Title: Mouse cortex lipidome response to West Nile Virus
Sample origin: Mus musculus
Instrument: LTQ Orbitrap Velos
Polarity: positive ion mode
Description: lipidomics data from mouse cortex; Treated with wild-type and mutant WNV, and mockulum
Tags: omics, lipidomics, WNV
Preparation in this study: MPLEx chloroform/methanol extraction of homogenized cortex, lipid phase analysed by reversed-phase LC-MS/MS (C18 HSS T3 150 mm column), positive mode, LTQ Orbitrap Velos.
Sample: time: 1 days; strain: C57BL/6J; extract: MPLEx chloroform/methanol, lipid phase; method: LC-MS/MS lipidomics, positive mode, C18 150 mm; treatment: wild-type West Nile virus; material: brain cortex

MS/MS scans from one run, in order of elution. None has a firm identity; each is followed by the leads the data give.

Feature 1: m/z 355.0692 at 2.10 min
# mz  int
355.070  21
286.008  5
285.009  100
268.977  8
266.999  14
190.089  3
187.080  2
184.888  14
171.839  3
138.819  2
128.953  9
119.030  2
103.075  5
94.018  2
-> Reads as siloxane background ion.

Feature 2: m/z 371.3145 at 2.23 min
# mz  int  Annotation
355.069  64
329.092  5
286.835  10
285.009  53
268.260  7
266.998  7
260.883  5
195.037  12
147.065  18  C6H11O4+
129.054  100  C6H9O3+
128.954  14
111.044  77  C6H7O2+
102.014  6
101.060  40  C5H9O2+
-> Tentative composition C22H43O4+. This spectrum alone may not be enough to confirm it.
Candidates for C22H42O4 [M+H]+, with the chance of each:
- Di(2-ethylhexyl) adipate, CCCCC(CC)COC(=O)CCCCC(=O)OCC(CC)CCCC, p=35%
- Dioctyl adipate, CCCCCCCCOC(=O)CCCCC(=O)OCCCCCCCC, p=5%
- something else, p=60%

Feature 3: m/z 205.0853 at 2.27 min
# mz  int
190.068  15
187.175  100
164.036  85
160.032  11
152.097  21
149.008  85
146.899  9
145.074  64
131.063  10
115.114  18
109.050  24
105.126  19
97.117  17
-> Tentative composition C12H13O3+. This scan alone may not settle the call. Some main peaks are unassigned, so the spectrum may be mixed.

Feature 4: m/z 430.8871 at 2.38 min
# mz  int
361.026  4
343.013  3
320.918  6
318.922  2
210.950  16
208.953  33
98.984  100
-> Reads as inorganic or metal-containing ion.

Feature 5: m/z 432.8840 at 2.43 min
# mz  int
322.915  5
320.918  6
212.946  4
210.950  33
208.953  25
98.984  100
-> Reads as inorganic or metal-containing ion.

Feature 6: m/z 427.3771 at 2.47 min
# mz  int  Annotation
328.834  7
311.763  2
306.852  6
269.210  4  C16H29O3+
259.181  2
216.154  3
185.118  3
164.920  12
157.949  3
147.065  4
129.054  62  C6H9O3+
128.953  5
111.044  100  C6H7O2+
101.060  49  C5H9O2+
-> C26H51O4+; most likely C26H50O4 as [M+H]+. No structure assigned. Class: Fatty Acyls.
Candidates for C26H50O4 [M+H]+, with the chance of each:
- bis(8-methylnonyl) hexanedioate, CC(C)CCCCCCCOC(=O)CCCCC(=O)OCCCCCCCC(C)C, p=21%
- didecyl hexanedioate, CCCCCCCCCCOC(=O)CCCCC(=O)OCCCCCCCCCC, p=8%
- bis(5-methyl-2-propan-2-ylhexyl) hexanedioate, CC(C)CCC(COC(=O)CCCCC(=O)OCC(CCC(C)C)C(C)C)C(C)C, p=3%
- something else, p=68%

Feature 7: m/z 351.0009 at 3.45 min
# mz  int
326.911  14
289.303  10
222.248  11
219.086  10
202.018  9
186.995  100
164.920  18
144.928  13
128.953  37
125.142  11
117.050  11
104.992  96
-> Reads as salt cluster ion (C8H12O8Na5+).

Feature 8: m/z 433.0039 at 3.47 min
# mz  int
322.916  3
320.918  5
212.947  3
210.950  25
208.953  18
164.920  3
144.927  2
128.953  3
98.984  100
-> Reads as inorganic or metal-containing ion.

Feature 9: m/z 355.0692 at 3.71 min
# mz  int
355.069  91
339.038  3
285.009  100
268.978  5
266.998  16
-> Reads as siloxane background ion.

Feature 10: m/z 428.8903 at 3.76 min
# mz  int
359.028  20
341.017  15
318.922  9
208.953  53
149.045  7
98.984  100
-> Ion formula C9H16Cl6O4P+; adduct and structure open.

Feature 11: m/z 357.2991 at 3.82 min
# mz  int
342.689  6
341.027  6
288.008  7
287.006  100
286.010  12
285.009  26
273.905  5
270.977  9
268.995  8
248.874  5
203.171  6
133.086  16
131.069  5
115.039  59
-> C21H41O4+; most likely C21H40O4 as [M+H]+. No structure assigned.

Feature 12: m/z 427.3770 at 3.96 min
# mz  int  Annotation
403.002  3
357.129  2
269.211  15  C16H29O3+
252.871  2
187.866  2
159.970  2
159.028  9
147.065  8  C6H11O4+
129.054  83  C6H9O3+
128.954  4
111.044  100  C6H7O2+
101.060  50  C5H9O2+
95.004  2
93.871  2
-> C26H51O4+; most likely C26H50O4 as [M+H]+. No structure assigned. Class: Fatty Acyls.
Candidates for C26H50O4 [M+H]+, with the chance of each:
- bis(8-methylnonyl) hexanedioate, CC(C)CCCCCCCOC(=O)CCCCC(=O)OCCCCCCCC(C)C, p=21%
- didecyl hexanedioate, CCCCCCCCCCOC(=O)CCCCC(=O)OCCCCCCCCCC, p=8%
- bis(5-methyl-2-propan-2-ylhexyl) hexanedioate, CC(C)CCC(COC(=O)CCCCC(=O)OCC(CCC(C)C)C(C)C)C(C)C, p=3%
- something else, p=68%

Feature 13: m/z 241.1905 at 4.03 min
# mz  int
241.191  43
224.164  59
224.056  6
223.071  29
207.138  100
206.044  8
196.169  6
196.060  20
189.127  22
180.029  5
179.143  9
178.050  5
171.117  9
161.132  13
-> Ranked ion formulas (unconfirmed): C13H25N2O2+ (36% of fragment height). The first would be C13H24N2O2 as [M+H]+. Under C13H25N2O2+: fragments: 224.164 C13H22NO2+, 196.169 C12H22NO+, 179.143 C12H19O+, 161.132 C12H17+. Mass differences fit NH3 to 224.164.

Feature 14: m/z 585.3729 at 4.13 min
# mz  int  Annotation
585.374  100  C30H53N2O9+ precursor
485.357  3  C26H49N2O6+
485.286  5  C24H41N2O8+
467.348  4  C26H47N2O5+
402.212  4  C19H32NO8+
385.269  10  C20H37N2O5+
302.196  6  C15H28NO5+
284.185  15  C15H26NO4+
228.123  1  C11H18NO4+
202.107  18  C9H16NO4+
184.169  11  C11H22NO+
166.159  1  C11H20N+
123.117  3  C9H15+
102.091  20  C5H12NO+
-> C30H53N2O9+; most likely C30H52N2O9 as [M+H]+. No structure assigned.

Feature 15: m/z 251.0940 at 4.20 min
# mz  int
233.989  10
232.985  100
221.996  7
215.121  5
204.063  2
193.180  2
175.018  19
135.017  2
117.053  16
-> Ion formula C13H16ClN2O+; adduct and structure open. This scan alone may not settle the call. Some main peaks are unassigned, so the spectrum may be mixed.

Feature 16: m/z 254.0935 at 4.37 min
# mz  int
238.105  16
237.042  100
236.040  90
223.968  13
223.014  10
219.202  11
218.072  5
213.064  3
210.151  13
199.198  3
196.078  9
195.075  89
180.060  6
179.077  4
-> Tentative composition C13H17ClNO2+. This scan alone may not settle the call. Some main peaks are unassigned, so the spectrum may be mixed.

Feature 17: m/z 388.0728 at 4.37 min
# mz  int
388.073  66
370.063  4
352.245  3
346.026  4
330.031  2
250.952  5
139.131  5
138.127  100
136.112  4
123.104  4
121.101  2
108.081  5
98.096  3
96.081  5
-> Small ions: 138.127 C9H16N+, 96.081 C6H10N+.

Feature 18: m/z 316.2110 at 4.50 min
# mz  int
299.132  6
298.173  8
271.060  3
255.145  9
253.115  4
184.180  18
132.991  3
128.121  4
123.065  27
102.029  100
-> Tentative composition C16H30NO5+. This scan alone may not settle the call. Some main peaks are unassigned, so the spectrum may be mixed.

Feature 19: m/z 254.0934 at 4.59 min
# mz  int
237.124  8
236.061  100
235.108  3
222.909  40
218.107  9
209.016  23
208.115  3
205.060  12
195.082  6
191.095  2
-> Ion formula C13H17ClNO2+; adduct and structure open. This scan alone may not settle the call.

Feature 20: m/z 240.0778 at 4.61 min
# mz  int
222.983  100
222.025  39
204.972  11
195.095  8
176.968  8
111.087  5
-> Ion formula C12H15ClNO2+; adduct and structure open. This scan alone may not settle the call. Some main peaks are unassigned, so the spectrum may be mixed.

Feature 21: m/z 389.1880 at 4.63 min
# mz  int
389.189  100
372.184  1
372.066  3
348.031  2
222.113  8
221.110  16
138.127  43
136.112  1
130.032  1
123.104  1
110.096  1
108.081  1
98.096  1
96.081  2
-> Ranked ion formulas (unconfirmed): C21H29N2O3S+ (70% of fragment height). Small ions: 138.127 C9H16N+.

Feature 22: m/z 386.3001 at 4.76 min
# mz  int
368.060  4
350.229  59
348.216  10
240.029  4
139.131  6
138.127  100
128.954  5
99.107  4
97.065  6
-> Small ions: 138.127 C9H16N+, 97.065 C6H9O+.

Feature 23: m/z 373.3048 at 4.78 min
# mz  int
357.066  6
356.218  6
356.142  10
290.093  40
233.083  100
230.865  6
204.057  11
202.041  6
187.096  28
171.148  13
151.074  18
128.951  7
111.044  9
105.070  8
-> Small ions: 111.044 C6H7O2+, 105.070 C8H9+.

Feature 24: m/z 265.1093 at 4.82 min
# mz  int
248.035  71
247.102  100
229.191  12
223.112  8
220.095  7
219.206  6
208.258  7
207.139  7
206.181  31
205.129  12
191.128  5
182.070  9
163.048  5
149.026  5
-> Ion formula C14H18ClN2O+; adduct and structure open. This scan alone may not settle the call. Some main peaks are unassigned, so the spectrum may be mixed.

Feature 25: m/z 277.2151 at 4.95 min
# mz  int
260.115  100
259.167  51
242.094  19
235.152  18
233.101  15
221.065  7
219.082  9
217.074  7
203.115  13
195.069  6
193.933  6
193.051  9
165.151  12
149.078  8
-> Ion formula C18H29O2+; adduct and structure open. This scan alone may not settle the call. Some main peaks are unassigned, so the spectrum may be mixed.

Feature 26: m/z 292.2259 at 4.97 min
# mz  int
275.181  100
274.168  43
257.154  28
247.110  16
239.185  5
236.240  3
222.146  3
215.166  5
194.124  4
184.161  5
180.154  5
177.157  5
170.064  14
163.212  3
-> Tentative composition C18H30NO2+. Some main peaks are unassigned, so the spectrum may be mixed.

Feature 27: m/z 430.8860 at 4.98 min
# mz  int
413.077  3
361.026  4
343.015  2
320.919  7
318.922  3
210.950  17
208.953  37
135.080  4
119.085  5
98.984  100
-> Reads as inorganic or metal-containing ion.

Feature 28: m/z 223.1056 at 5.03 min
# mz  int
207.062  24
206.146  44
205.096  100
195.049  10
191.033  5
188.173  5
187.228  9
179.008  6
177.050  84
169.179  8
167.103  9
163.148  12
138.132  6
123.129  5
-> Mass differences fit H2O to 205.096.

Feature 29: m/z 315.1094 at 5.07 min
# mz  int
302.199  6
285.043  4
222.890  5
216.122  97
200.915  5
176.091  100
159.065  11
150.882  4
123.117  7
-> Ranked ion formulas (unconfirmed): C14H20ClN2O4+ (70% of fragment height). Small ions: 123.117 C9H15+.
